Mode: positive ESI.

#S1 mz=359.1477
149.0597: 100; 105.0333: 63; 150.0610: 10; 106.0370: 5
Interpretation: Likely Triethylene glycol dibenzoate, O=C(OCCOCCOCCOC(=O)c1ccccc1)c1ccccc1 (C20H22O6, [M+H]+). tR 384 s.
Ranked candidates for C20H22O6 [M+H]+: Triethylene glycol dibenzoate, O=C(OCCOCCOCCOC(=O)c1ccccc1)c1ccccc1, p=0.89; something else, p=0.11
Annotated peaks: 149.0597 C9H9O2+ (piece *CCOC(=O)c1ccccc1); 105.0333 C7H5O+ benzoyl

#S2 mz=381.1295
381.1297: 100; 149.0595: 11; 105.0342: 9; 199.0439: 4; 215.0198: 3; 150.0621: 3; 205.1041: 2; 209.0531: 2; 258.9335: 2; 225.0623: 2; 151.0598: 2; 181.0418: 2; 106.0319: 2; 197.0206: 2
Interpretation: The ion is C20H22NaO6+. A better scan would help confirm this. tR 384 s.

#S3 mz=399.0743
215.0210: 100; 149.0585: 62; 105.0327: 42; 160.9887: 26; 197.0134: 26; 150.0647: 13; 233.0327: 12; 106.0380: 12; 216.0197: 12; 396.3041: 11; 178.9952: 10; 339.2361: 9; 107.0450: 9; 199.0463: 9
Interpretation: Unknown. tR 391 s.

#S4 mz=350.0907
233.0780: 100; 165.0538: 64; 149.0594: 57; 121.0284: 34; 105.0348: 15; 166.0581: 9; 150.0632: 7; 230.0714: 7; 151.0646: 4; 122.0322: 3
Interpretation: No annotation. tR 395 s.

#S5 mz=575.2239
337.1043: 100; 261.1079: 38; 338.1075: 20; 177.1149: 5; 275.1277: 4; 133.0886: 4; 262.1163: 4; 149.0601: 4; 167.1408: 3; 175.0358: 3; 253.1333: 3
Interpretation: Tentative composition C31H36NaO9+. tR 398 s.
Annotated peaks: 275.1277 C16H19O4+; 261.1079 C13H18NaO4+

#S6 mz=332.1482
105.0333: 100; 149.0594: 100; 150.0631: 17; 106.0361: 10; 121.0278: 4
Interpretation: Likely Diethylene glycol dibenzoate, O=C(OCCOCCOC(=O)c1ccccc1)c1ccccc1 or a close isomer (C18H18O5, [M+NH4]+). tR 402 s.
Ranked candidates for C18H18O5 [M+NH4]+: Diethylene glycol dibenzoate, O=C(OCCOCCOC(=O)c1ccccc1)c1ccccc1, p=0.47; something else, p=0.53
Annotated peaks: 149.0594 C9H9O2+; 105.0333 C7H5O+

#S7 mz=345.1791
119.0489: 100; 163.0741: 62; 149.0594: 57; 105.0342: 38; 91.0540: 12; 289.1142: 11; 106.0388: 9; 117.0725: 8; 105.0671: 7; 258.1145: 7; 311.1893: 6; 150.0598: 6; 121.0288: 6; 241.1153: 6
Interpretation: Tentative composition C15H31NaO5P+. This ion alone may not settle the call. tR 406 s.
Annotated peaks: 163.0741 C10H11O2+; 149.0594 C9H9O2+; 121.0288 C7H5O2+; 119.0489 C8H7O+; 91.0540 C7H7+

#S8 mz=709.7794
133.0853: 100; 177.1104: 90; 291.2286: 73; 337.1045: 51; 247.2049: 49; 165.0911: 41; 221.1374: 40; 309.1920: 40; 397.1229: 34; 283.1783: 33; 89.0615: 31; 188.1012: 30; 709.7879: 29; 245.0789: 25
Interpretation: By mass alone: 165.0911 C10H13O2+. tR 408 s.

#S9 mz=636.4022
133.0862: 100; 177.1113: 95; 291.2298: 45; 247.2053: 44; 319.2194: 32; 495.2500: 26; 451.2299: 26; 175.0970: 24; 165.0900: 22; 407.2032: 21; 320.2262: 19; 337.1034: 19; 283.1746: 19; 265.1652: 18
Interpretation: By mass alone: 133.0862 C6H13O3+. Often a marker: 133.0862 (polyethylene glycol unit); isomers are possible. tR 408 s.

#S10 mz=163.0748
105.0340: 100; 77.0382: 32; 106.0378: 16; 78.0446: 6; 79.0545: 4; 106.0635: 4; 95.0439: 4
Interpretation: The ion is C10H11O2+. A better scan would help confirm this. tR 415 s.
Ranked candidates: Benzoylacetone, CC(=O)CC(=O)c1ccccc1 as [M+H]+, p=0.30; 2-hydroxypropyl benzoate, CC(O)COC(=O)c1ccccc1 as [M+H-H2O]+, p=0.05; Allyl benzoate, C=CCOC(=O)c1ccccc1 as [M+H]+, p=0.03; something else, p=0.62
Annotated peaks: 105.0340 C7H5O+; 79.0545 C6H7+; 77.0382 C6H5+

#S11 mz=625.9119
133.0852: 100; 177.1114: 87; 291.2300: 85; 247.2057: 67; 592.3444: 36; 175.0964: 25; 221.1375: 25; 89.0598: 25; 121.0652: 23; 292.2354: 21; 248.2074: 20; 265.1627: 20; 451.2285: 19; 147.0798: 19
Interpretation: By mass alone: 121.0652 C8H9O+, 89.0598 C4H9O2+. Often a marker: 89.0598 (polyethylene glycol unit); isomers are possible. tR 423 s.

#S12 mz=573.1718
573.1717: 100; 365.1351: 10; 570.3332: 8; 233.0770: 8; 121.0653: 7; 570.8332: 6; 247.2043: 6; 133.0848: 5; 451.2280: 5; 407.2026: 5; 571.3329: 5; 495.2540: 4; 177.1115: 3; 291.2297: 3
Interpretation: Tentative composition C30H30NaO10+. A better scan would help confirm this. tR 424 s.

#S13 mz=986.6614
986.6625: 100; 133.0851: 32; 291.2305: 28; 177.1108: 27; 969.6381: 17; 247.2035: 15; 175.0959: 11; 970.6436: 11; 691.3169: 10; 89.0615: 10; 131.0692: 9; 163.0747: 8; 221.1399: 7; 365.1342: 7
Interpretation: Tentative composition C49H96NO18+. tR 428 s.
Annotated peaks: 986.6625 precursor; 291.2305 C19H31O2+; 221.1399 C13H19NO2+•; 177.1108 C8H17O4+; 175.0959 C8H15O4+; 163.0747 C10H11O2+; 133.0851 C6H13O3+; 131.0692 C6H11O3+

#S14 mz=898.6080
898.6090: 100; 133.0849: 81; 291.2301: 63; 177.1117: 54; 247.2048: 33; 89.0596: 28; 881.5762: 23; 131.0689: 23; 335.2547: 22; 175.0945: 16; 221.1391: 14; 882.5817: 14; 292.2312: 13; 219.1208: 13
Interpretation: By mass alone: 89.0596 C4H9O2+. Often a marker: 89.0596 (polyethylene glycol unit); isomers are possible. tR 431 s.

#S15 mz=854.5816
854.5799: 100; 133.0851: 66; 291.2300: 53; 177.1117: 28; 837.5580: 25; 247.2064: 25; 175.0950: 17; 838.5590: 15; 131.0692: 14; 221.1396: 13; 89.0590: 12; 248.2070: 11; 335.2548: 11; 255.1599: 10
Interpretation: Tentatively CCCCCCCCCc1ccc(OCCOCCOCCOCCOCCOCCOCCOCCOCCOCCOCCOCCOCCOCCO)cc1 or a related isomer (C43H80O15, [M+NH4]+). tR 431 s.
Ranked candidates for C43H80O15 [M+NH4]+: CCCCCCCCCc1ccc(OCCOCCOCCOCCOCCOCCOCCOCCOCCOCCOCCOCCOCCOCCO)cc1, p=0.41; CCCCCCC(C)(C)c1ccc(OCCOCCOCCOCCOCCOCCOCCOCCOCCOCCOCCOCCOCCOCCO)cc1, p=0.19; something else, p=0.40
Annotated peaks: 854.5799 precursor; 837.5580 C43H81O15+; 291.2300 C19H31O2+; 255.1599 C17H21NO+•; 221.1396 C13H19NO2+•; 177.1117 C8H17O4+; 175.0950 C8H15O4+; 133.0851 C6H13O3+; 131.0692 C6H11O3+; 89.0590 C4H9O2+

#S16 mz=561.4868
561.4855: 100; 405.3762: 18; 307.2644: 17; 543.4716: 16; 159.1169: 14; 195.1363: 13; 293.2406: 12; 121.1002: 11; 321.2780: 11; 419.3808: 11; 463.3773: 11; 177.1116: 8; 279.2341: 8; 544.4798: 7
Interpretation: Tentative composition C36H65O4+. tR 434 s.

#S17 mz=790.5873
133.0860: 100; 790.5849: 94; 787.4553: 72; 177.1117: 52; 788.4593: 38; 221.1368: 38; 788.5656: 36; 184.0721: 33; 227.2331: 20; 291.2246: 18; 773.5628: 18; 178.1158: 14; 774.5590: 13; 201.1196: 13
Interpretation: Losses from the precursor: NH3 to 773.5628. By mass alone: 133.0860 C6H13O3+. Often a marker: 133.0860 (polyethylene glycol unit); isomers are possible. tR 435 s.

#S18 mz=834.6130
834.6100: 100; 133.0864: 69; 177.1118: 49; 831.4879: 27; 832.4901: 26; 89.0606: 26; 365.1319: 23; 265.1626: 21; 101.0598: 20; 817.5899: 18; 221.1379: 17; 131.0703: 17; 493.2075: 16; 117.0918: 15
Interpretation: Tentative composition C41H88NO15+. tR 435 s.
Ranked candidates for C41H84O15 [M+NH4]+: CCCCCCCCCCCCCOCCOCCOCCOCCOCCOCCOCCOCCOCCOCCOCCOCCOCCOCCO, p=0.20; something else, p=0.80
Annotated peaks: 834.6100 precursor; 817.5899 C41H85O15+; 265.1626 C12H25O6+; 221.1379 C10H21O5+; 177.1118 C8H17O4+; 133.0864 C6H13O3+; 131.0703 C6H11O3+; 101.0598 C5H9O2+

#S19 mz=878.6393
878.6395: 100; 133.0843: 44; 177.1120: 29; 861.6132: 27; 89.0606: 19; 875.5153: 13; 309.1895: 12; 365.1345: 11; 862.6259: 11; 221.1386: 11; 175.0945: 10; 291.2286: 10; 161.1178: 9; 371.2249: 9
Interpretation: Tentative composition C43H92NO16+. tR 435 s.

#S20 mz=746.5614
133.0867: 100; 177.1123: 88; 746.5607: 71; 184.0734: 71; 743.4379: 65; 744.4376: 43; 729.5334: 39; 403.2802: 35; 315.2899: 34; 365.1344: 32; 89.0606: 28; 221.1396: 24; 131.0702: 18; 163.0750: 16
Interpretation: Losses from the precursor: NH3 to 729.5334. By mass alone: 131.0702 C6H11O3+. tR 437 s.

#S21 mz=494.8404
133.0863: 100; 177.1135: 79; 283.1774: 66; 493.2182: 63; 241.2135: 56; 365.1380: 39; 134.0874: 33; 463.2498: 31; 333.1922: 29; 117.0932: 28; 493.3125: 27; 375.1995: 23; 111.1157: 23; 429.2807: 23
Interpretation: By mass alone: 133.0863 C6H13O3+, 111.1157 C8H15+. Often a marker: 133.0863 (polyethylene glycol unit); isomers are possible. tR 438 s.

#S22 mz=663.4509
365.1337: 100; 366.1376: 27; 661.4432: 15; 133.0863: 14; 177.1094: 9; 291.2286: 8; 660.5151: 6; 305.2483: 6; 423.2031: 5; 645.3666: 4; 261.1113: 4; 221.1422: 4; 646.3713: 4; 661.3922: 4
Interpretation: Tentative composition C42H64O4P+. The call may need more than this one scan. tR 438 s.

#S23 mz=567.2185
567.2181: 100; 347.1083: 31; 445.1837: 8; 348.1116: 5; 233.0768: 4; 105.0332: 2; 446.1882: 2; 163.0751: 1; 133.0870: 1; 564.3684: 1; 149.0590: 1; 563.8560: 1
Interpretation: Ion C29H36NaO10+, likely [M+Na]+ of C29H36O10; structure open. tR 439 s.
Annotated peaks: 567.2181 precursor; 347.1083 C16H20NaO7+; 233.0768 C11H14NaO4+; 163.0751 C10H11O2+; 105.0332 C7H5O+

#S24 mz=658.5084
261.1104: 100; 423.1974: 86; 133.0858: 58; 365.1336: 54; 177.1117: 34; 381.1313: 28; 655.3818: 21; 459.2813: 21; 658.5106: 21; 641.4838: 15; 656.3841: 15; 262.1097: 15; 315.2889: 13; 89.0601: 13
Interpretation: Ion C33H72NO11+, likely [M+NH4]+ of C33H68O11; structure open. tR 440 s.

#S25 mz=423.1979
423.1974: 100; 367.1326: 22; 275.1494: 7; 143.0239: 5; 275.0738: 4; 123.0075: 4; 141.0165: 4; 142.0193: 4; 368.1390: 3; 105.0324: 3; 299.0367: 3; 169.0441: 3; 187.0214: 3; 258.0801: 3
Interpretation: Tentative composition C20H32NaO8+. A better scan would help confirm this. tR 440 s.

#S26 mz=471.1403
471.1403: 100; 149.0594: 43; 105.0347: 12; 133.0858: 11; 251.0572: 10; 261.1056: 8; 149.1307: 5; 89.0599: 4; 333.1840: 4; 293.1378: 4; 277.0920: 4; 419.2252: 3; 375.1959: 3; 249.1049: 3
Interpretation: By mass alone: 133.0858 C6H13O3+, 89.0599 C4H9O2+. Often a marker: 133.0858 (polyethylene glycol unit); isomers are possible. tR 442 s.

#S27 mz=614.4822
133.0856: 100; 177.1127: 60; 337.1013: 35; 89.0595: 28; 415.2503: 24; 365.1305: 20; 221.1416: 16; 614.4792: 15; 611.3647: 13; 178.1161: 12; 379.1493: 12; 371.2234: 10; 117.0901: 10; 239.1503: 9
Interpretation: Ion C31H68NO10+, likely [M+NH4]+ of C31H64O10; structure open. tR 443 s.

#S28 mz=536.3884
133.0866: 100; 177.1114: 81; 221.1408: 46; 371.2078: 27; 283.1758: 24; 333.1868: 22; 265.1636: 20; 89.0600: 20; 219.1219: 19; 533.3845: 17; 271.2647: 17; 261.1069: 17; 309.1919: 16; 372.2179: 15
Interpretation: By mass alone: 89.0600 C4H9O2+. Often a marker: 89.0600 (polyethylene glycol unit); isomers are possible. tR 444 s.

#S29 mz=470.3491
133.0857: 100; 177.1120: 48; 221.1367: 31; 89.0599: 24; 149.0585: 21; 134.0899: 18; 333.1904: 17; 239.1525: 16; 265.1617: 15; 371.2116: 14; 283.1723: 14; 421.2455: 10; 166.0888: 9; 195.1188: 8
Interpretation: By mass alone: 133.0857 C6H13O3+, 89.0599 C4H9O2+. Often a marker: 133.0857 (polyethylene glycol unit), 89.0599 (polyethylene glycol unit); isomers are possible. tR 444 s.

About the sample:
Mass spectrometer: maXis
Study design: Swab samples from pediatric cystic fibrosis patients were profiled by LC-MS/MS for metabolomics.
Method: maXis LC-MS/MS
Run type: blank
Study: Pediatric CF samples
Tags: Cystic fibrosis, pediatric
Accession: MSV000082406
